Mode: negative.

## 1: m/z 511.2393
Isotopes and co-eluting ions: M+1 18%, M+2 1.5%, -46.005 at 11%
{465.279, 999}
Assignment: Tentative composition C22H39O13-. A better scan would help confirm this. Much of the strong signal is not assigned to this ion. RT = 2553 s Collision energy 35.

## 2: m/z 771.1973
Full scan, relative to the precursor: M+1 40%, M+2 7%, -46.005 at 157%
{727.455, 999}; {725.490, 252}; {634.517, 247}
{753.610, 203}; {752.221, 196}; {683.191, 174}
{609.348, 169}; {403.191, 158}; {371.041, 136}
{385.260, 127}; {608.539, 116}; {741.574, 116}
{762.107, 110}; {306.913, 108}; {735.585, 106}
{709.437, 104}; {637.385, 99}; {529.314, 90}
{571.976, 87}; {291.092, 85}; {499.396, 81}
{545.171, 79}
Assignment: Tentative composition C33H39O21-. Much of the strong signal is not assigned to this ion. RT = 2554 s Collision energy 35.

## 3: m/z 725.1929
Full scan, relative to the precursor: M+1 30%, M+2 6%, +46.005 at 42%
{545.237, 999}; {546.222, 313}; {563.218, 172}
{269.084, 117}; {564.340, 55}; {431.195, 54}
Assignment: Tentative composition C32H37O19-. Another ion of the same compound would help confirm this. (p = 0.59). RT = 2557 s Collision energy 35.

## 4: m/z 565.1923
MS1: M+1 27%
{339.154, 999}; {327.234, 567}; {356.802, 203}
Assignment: Tentative composition C27H33O13-. RT = 2584 s Collision energy 35.

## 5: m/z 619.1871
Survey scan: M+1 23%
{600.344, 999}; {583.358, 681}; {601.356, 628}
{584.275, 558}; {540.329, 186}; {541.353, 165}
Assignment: Tentative composition C26H35O17-. A better scan would help confirm this. Much of the strong signal is not assigned to this ion. RT = 2592 s Collision energy 35.

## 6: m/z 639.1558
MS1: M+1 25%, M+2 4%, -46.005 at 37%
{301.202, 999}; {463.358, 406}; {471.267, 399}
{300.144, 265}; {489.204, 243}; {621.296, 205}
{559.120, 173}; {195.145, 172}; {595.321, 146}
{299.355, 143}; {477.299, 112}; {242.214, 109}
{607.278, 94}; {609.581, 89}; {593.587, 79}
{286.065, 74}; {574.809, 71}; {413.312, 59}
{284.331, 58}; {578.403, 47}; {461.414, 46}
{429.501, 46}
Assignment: Composition C28H31O17-; not identified further. A better scan would help confirm this. Much of the strong signal is not assigned to this ion. RT = 2595 s Collision energy 35.

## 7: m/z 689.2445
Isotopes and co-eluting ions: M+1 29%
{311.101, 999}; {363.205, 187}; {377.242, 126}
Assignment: Formula candidates: C42H36F3N2O2S-, score 0.22. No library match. RT = 2598 s Collision energy 35.

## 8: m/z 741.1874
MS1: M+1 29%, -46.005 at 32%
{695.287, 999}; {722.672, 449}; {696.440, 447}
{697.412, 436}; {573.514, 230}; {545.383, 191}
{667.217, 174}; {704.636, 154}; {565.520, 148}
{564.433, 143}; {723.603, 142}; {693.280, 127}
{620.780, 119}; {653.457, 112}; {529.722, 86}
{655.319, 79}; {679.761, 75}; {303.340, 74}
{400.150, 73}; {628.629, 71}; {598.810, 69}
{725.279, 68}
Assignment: Tentative composition C32H37O20-. A better scan would help confirm this. Much of the strong signal is not assigned to this ion. RT = 2599 s Collision energy 35.

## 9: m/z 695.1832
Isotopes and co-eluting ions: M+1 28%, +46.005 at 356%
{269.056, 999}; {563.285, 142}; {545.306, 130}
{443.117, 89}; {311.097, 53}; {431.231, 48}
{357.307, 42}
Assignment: Tentative composition C31H35O18-. Another ion of the same compound would help confirm this. Much of the strong signal is not assigned to this ion. RT = 2605 s Collision energy 35.

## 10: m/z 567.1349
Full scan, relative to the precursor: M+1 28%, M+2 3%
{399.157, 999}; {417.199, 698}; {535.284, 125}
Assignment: Composition C25H27O15-; not identified further. A better scan would help confirm this. Much of the strong signal is not assigned to this ion. RT = 2636 s Collision energy 35.

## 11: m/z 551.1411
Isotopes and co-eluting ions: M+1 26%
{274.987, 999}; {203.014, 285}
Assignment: Tentative composition C25H27O14-. A better scan would help confirm this. RT = 2640 s Collision energy 35.

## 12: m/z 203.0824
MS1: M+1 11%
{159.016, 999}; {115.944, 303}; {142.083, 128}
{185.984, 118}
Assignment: Tentative composition C11H11N2O2-. A better scan would help confirm this. Much of the strong signal is not assigned to this ion. RT = 2647 s Collision energy 35.

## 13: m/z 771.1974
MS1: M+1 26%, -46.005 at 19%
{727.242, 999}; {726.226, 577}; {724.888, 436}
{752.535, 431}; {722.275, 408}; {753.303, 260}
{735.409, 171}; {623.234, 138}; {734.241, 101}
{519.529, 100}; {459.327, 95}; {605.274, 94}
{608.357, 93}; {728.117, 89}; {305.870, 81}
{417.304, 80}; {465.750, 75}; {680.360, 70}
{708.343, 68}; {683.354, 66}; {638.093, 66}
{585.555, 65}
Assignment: Tentative composition C33H39O21-. A better scan would help confirm this. Much of the strong signal is not assigned to this ion. RT = 2655 s Collision energy 35.

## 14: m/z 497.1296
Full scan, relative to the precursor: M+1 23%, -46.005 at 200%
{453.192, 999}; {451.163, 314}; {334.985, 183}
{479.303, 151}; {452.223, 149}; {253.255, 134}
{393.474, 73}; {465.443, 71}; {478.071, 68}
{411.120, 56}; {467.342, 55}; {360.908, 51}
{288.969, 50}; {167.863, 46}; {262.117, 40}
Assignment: Tentative composition C22H25O13-. Much of the strong signal is not assigned to this ion. RT = 2666 s Collision energy 35.

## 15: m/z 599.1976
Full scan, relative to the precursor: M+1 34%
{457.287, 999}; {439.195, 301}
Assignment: Tentative composition C27H35O15-. Much of the strong signal is not assigned to this ion. RT = 2667 s Collision energy 35.

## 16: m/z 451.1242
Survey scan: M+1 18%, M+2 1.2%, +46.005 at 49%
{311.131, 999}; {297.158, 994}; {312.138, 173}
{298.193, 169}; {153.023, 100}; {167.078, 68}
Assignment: Tentative composition C21H23O11-. A better scan would help confirm this. Much of the strong signal is not assigned to this ion. RT = 2670 s Collision energy 35.

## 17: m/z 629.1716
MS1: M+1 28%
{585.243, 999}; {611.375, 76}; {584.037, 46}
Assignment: Tentative composition C27H33O17-. A better scan would help confirm this. Much of the strong signal is not assigned to this ion. RT = 2673 s Collision energy 35.

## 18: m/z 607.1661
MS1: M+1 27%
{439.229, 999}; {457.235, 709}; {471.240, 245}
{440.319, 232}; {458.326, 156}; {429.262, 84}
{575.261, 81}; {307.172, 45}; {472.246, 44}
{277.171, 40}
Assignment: Composition C28H31O15-; not identified further. A better scan would help confirm this. Much of the strong signal is not assigned to this ion. RT = 2682 s Collision energy 35.

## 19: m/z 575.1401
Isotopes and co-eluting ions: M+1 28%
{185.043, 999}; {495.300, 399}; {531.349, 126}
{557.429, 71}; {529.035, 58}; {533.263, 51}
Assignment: Tentative composition C27H27O14-. Much of the strong signal is not assigned to this ion. RT = 2684 s Collision energy 35.

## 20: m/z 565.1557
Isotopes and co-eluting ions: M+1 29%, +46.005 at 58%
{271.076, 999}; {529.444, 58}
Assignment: Tentative composition C26H29O14-. Another ion of the same compound would help confirm this. (p = 0.72). RT = 2685 s Collision energy 35.
Peaks: m/z 271.076 C19H11O2-

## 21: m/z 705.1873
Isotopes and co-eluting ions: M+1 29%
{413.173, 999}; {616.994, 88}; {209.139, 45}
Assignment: Tentative composition C29H37O20-. Another ion of the same compound would help confirm this. RT = 2696 s Collision energy 35.

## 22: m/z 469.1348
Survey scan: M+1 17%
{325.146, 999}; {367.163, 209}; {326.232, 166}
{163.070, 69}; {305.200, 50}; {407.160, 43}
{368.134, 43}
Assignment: Composition C21H25O12-; not identified further. A better scan would help confirm this. RT = 2712 s Collision energy 35.

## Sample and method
Listed for the study as a whole: Petroselinum crispum, blank sample
Acquired on: LTQ-FT (Thermo Fisher Scientific)
Sample metadata: treatment: cultivation shelf grown; organism: Petroselinum crispum; cultivar: Paramount; tissue: root
Data set: LC-MS analysis of parsley
Repository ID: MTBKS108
